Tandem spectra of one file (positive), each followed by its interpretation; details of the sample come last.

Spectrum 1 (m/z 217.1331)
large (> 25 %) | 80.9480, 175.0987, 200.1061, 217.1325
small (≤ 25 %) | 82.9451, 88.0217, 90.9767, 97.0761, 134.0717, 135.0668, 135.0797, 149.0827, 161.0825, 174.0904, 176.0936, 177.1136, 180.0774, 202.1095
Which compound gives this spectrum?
Best ion formula, uncertain: C13H17N2O+. Another ion of the same compound would help confirm this. Elutes at 8.2 min.

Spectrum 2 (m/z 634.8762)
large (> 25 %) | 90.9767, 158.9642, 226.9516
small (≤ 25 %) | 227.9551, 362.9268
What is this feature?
Reads as inorganic or metal-containing ion. Elutes at 8.3 min.

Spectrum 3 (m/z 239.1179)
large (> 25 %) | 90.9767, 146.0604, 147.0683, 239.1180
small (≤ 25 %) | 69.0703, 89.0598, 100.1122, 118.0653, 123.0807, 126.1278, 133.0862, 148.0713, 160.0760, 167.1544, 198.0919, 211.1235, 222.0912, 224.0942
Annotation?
Likely formula C15H14N2O ([M+H]+, ion C15H15N2O+). A better scan would help confirm this. Elutes at 8.3 min.
Peak assignments: m/z 69.0703 C5H9+ (C10H6N2O lost); m/z 118.0653 C8H8N+ (C7H7NO lost); m/z 123.0807 C8H11O+ (C7H4N2 lost); m/z 146.0604 C9H8NO+ (C6H7N lost); m/z 147.0683 C9H9NO+•; m/z 160.0760 C10H10NO+ (C5H5N lost); m/z 198.0919 C13H12NO+ (C2H3N lost); m/z 211.1235 C14H15N2+ (CO lost); m/z 222.0912 C15H12NO+ (NH3 lost); m/z 224.0942 C14H12N2O+•; m/z 239.1180 C15H15N2O+ precursor
Chance of each structure for C15H14N2O [M+H]+: 1-methyl-3-(pyridin-4-ylmethyl)-3H-indol-2-one, CN1C(=O)C(Cc2ccncc2)c2ccccc21: 9%; 1-methyl-3-(pyridin-3-ylmethyl)-3H-indol-2-one, CN1C(=O)C(Cc2cccnc2)c2ccccc21: 3%; other: 88%

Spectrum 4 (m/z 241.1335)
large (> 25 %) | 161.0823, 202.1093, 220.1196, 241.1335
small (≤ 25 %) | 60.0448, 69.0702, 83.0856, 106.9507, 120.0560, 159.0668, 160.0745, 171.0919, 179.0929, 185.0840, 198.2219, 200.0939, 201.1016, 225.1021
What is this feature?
Fragments with one fitting formula: 171.0919 C11H11N2+, 83.0856 C6H11+, 69.0702 C5H9+, 60.0448 C2H6NO+. Elutes at 8.2 min.

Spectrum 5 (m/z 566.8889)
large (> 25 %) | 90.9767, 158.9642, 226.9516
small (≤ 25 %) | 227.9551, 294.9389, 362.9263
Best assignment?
Reads as inorganic or metal-containing ion. Elutes at 8.3 min.

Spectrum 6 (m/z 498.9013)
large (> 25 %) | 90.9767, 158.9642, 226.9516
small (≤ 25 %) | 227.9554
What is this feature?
Likely salt cluster ion: C7H3O10F6Na6+. Elutes at 8.2 min.

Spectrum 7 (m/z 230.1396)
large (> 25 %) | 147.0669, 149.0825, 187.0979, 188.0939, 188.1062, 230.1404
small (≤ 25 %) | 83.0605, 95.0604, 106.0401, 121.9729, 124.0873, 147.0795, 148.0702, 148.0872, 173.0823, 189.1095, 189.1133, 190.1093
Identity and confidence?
Likely formula C12H15N5 ([M+H]+, ion C12H16N5+). A better scan would help confirm this. Elutes at 8.1 min.
Peak assignments: m/z 83.0605 C4H7N2+ (C8H9N3 lost); m/z 95.0604 C5H7N2+ (C7H9N3 lost); m/z 106.0401 C5H4N3+ (C7H12N2 lost); m/z 124.0873 C6H10N3+ (C6H6N2 lost); m/z 147.0669 C7H7N4+ (C5H9N lost); m/z 147.0795 C8H9N3+•; m/z 148.0872 C8H10N3+ (C4H6N2 lost); m/z 149.0825 C7H9N4+ (C5H7N lost); m/z 173.0823 C9H9N4+ (C3H7N lost); m/z 187.0979 C10H11N4+ (C2H5N lost); m/z 188.0939 C9H10N5+ (C3H6 lost); m/z 188.1062 C10H12N4+•; m/z 189.1133 C10H13N4+ (C2H3N lost); m/z 190.1093 C9H12N5+ (C3H4 lost); m/z 230.1404 C12H16N5+ precursor

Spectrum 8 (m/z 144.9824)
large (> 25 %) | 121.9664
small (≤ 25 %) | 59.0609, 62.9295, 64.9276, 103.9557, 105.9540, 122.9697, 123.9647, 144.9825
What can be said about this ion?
Reads as inorganic or metal-containing ion. Elutes at 8.2 min.

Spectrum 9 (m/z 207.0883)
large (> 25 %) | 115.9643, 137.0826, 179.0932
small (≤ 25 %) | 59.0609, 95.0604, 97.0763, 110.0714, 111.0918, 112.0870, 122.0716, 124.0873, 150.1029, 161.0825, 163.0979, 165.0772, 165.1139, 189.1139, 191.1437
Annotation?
Best ion formula, uncertain: C9H11N4O2+. Elutes at 8.1 min.
Peak assignments: m/z 59.0609 C2H7N2+ (C7H4N2O2 lost); m/z 95.0604 C5H7N2+ (C4H4N2O2 lost); m/z 97.0763 C5H9N2+ (C4H2N2O2 lost); m/z 110.0714 C5H8N3+ (C4H3NO2 lost); m/z 111.0918 C6H11N2+ (C3N2O2 lost); m/z 122.0716 C6H8N3+ (C3H3NO2 lost); m/z 124.0873 C6H10N3+ (C3HNO2 lost); m/z 137.0826 C6H9N4+ (C3H2O2 lost); m/z 161.0825 C8H9N4+ (CH2O2 lost); m/z 163.0979 C8H11N4+ (CO2 lost); m/z 165.0772 C7H9N4O+ (C2H2O lost); m/z 179.0932 C8H11N4O+ (CO lost)

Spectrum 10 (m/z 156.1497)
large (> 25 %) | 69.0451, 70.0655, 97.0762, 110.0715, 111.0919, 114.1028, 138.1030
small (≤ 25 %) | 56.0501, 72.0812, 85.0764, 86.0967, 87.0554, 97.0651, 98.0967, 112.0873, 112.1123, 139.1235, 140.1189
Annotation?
Likely formula C8H17N3 ([M+H]+, ion C8H18N3+). Elutes at 8.0 min.
Peak assignments: m/z 56.0501 C3H6N+ (C5H12N2 lost); m/z 69.0451 C3H5N2+ (C5H13N lost); m/z 70.0655 C4H8N+ (C4H10N2 lost); m/z 72.0812 C4H10N+ (C4H8N2 lost); m/z 85.0764 C4H9N2+ (C4H9N lost); m/z 86.0967 C5H12N+ (C3H6N2 lost); m/z 97.0762 C5H9N2+ (C3H9N lost); m/z 98.0967 C6H12N+ (C2H6N2 lost); m/z 111.0919 C6H11N2+ (C2H7N lost); m/z 112.0873 C5H10N3+ (C3H8 lost); m/z 112.1123 C7H14N+ (CH4N2 lost); m/z 114.1028 C5H12N3+ (C3H6 lost); m/z 139.1235 C8H15N2+ (NH3 lost); m/z 140.1189 C7H14N3+ (CH4 lost)

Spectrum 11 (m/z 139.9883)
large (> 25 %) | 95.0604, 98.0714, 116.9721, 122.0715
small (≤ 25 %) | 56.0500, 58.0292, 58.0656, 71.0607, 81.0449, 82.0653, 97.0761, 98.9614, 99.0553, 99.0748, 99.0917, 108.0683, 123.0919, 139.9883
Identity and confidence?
Unassigned. Elutes at 8.0 min.

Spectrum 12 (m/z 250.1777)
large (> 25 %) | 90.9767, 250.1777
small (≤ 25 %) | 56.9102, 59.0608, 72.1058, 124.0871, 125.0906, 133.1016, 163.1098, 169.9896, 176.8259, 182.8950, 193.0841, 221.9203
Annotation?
Best ion formula, uncertain: C13H25NNaO2+. Another ion of the same compound would help confirm this. Elutes at 8.2 min.

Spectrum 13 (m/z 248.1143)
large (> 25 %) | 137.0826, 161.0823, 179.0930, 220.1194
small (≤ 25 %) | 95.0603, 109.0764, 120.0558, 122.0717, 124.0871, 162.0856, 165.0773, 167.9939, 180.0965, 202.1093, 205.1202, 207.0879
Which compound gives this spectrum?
Best ion formula, uncertain: C11H14N5O2+. Elutes at 8.1 min.
Peak assignments: m/z 95.0603 C5H7N2+ (C6H7N3O2 lost); m/z 124.0871 C6H10N3+ (C5H4N2O2 lost); m/z 137.0826 C6H9N4+ (C5H5NO2 lost); m/z 161.0823 C8H9N4+ (C3H5NO2 lost); m/z 165.0773 C7H9N4O+ (C4H5NO lost); m/z 179.0930 C8H11N4O+ (C3H3NO lost); m/z 202.1093 C10H12N5+ (CH2O2 lost); m/z 207.0879 C9H11N4O2+ (C2H3N lost); m/z 220.1194 C10H14N5O+ (CO lost)

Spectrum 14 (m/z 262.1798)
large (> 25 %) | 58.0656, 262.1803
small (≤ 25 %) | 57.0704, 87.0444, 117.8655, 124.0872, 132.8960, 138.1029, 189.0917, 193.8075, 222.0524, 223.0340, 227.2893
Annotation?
Best ion formula, uncertain: C16H24NO2+. A better scan would help confirm this. Elutes at 8.2 min.
Peak assignments: m/z 57.0704 C4H9+; m/z 58.0656 C3H8N+; m/z 87.0444 C4H7O2+ (C12H17N lost); m/z 189.0917 C12H13O2+ (C4H11N lost); m/z 262.1803 C16H24NO2+ precursor

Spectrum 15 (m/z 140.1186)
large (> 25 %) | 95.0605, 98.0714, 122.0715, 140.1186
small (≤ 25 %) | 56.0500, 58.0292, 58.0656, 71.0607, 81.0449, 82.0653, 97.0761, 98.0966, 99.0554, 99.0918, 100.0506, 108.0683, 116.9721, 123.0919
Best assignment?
Likely formula C7H13N3 ([M+H]+, ion C7H14N3+). Elutes at 8.2 min.
Peak assignments: m/z 56.0500 C3H6N+ (C4H8N2 lost); m/z 58.0656 C3H8N+ (C4H6N2 lost); m/z 71.0607 C3H7N2+ (C4H7N lost); m/z 81.0449 C4H5N2+ (C3H9N lost); m/z 82.0653 C5H8N+ (C2H6N2 lost); m/z 95.0605 C5H7N2+ (C2H7N lost); m/z 97.0761 C5H9N2+ (C2H5N lost); m/z 98.0714 C4H8N3+ (C3H6 lost); m/z 98.0966 C6H12N+ (CH2N2 lost); m/z 99.0918 C5H11N2+ (C2H3N lost); m/z 123.0919 C7H11N2+ (NH3 lost); m/z 140.1186 C7H14N3+ precursor

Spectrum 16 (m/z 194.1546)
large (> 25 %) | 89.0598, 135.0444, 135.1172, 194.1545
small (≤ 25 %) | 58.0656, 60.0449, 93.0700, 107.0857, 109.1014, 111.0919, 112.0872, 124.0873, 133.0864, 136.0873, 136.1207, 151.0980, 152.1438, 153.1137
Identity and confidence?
Likely formula C12H19NO ([M+H]+, ion C12H20NO+). A better scan would help confirm this. Elutes at 8.2 min.
Peak assignments: m/z 58.0656 C3H8N+ (C9H12O lost); m/z 60.0449 C2H6NO+ (C10H14 lost); m/z 93.0700 C7H9+ (C5H11NO lost); m/z 107.0857 C8H11+ (C4H9NO lost); m/z 109.1014 C8H13+ (C4H7NO lost); m/z 135.1172 C10H15+ (C2H5NO lost); m/z 152.1438 C10H18N+ (C2H2O lost); m/z 194.1545 C12H20NO+ precursor

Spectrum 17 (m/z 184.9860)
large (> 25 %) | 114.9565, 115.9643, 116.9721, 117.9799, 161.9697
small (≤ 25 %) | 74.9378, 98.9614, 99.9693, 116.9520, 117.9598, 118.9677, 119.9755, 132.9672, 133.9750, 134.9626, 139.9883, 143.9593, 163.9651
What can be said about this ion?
Reads as inorganic or metal-containing ion. Elutes at 8.3 min.

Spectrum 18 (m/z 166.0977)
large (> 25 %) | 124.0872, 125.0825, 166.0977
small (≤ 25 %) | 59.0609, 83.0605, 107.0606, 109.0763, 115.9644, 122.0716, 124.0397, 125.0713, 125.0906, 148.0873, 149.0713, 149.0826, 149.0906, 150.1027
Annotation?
Likely formula C8H11N3O ([M+H]+, ion C8H12N3O+). Elutes at 8.3 min.
Peak assignments: m/z 83.0605 C4H7N2+ (C4H5NO lost); m/z 107.0606 C6H7N2+ (C2H5NO lost); m/z 109.0763 C6H9N2+ (C2H3NO lost); m/z 122.0716 C6H8N3+ (C2H4O lost); m/z 124.0872 C6H10N3+ (C2H2O lost); m/z 125.0713 C6H9N2O+ (C2H3N lost); m/z 148.0873 C8H10N3+ (H2O lost); m/z 166.0977 C8H12N3O+ precursor
Chance of each structure for C8H11N3O [M+H]+: N-(2,5-dimethylpyrimidin-4-yl)acetamide, CC(=O)Nc1nc(C)ncc1C (in silico): 9%; CC(=O)Nc1cnc(C)nc1C (in silico): 4%; CC(=O)Nc1nc(C)cnc1C (in silico): 4%; other: 83%

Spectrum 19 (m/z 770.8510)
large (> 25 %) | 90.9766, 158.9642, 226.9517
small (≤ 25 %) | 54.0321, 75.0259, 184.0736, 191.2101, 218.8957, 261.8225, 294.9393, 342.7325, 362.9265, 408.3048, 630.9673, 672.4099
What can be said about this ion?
Likely salt cluster ion: C11H7O18F6Na10+. A better scan would help confirm this. Elutes at 8.3 min.

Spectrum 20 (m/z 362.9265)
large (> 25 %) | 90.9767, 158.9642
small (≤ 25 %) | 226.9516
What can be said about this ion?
Likely salt cluster ion: C5H5O10Na6+. Elutes at 8.2 min.

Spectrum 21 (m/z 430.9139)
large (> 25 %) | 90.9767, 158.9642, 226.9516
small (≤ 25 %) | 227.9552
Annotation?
Likely salt cluster ion: C6H6O12Na7+. Elutes at 8.2 min.

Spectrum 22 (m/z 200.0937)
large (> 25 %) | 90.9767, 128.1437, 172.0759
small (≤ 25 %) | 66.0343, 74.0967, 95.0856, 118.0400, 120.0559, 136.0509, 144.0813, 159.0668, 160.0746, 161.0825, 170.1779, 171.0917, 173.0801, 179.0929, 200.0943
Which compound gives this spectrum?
Best ion formula, uncertain: C10H10N5+. This spectrum alone may not be enough to confirm it. Elutes at 8.2 min.

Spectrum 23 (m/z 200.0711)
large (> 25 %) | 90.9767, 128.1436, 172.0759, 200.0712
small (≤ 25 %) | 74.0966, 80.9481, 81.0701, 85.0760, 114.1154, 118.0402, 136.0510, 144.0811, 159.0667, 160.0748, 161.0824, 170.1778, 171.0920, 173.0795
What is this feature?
Best ion formula, uncertain: C12H10NO2+. This spectrum alone may not be enough to confirm it. Elutes at 8.2 min.

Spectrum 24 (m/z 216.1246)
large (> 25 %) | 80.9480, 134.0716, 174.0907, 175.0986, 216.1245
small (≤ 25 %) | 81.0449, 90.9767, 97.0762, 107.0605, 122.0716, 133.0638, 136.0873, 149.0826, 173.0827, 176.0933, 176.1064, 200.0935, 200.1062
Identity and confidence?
Best ion formula, uncertain: C11H14N5+. Another ion of the same compound would help confirm this. Elutes at 8.2 min.

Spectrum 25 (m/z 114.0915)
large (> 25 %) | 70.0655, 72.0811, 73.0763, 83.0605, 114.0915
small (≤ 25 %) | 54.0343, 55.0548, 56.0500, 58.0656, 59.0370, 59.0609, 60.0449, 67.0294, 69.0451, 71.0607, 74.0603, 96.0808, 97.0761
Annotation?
Likely formula C6H11NO ([M+H]+, ion C6H12NO+). Elutes at 8.2 min.
Peak assignments: m/z 54.0343 C3H4N+ (C3H8O lost); m/z 55.0548 C4H7+ (C2H5NO lost); m/z 56.0500 C3H6N+ (C3H6O lost); m/z 58.0656 C3H8N+ (C3H4O lost); m/z 60.0449 C2H6NO+ (C4H6 lost); m/z 70.0655 C4H8N+ (C2H4O lost); m/z 72.0811 C4H10N+ (C2H2O lost); m/z 74.0603 C3H8NO+ (C3H4 lost); m/z 96.0808 C6H10N+ (H2O lost); m/z 114.0915 C6H12NO+ precursor

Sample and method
Organism: Mus musculus
Acquired on: Q Exactive
Treatment: mono-colonized with Prevotella bivia
Material: feces
Study: Mono-Colonized GF Reporter Mice
Repository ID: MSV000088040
